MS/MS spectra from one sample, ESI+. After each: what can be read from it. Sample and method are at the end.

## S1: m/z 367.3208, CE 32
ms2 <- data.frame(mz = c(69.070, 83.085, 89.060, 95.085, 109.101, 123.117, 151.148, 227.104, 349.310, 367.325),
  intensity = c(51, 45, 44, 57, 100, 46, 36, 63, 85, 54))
Neutral losses: H2O to 349.310. Low-mass fragments fit 151.148 C11H19+, 109.101 C8H13+, 95.085 C7H11+, 89.060 C4H9O2+, 83.085 C6H11+, 69.070 C5H9+. No formula scored well. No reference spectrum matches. The spectrum may be mixed. Observed at 308 s.

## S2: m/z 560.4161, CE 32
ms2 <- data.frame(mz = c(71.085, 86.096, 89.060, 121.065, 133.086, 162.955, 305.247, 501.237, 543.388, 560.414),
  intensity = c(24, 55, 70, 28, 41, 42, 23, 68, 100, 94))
Best ion formula, uncertain: C30H58NO8+. Observed at 311 s.
Peaks:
- 560.414 C30H58NO8+ (precursor)
- 543.388 C30H55O8+ (NH3 lost)
- 305.247 C20H33O2+
- 121.065 C8H9O+
- 86.096 C5H12N+
- 71.085 C5H11+

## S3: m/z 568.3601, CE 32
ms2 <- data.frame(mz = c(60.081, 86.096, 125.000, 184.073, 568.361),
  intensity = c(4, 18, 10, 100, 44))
Tentatively the lipid PC 19:0;O (C27H54NO9P, [M+H]+). Observed at 314 s.
Peaks:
- 568.361 C27H55NO9P+ (precursor)
- 184.073 C5H15NO4P+
- 125.000 C2H6O4P+
- 86.096 C5H12N+
- 60.081 C3H10N+

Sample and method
Source: Mus musculus
Instrument: Thermo Q Exactive HF hybrid Orbitrap
This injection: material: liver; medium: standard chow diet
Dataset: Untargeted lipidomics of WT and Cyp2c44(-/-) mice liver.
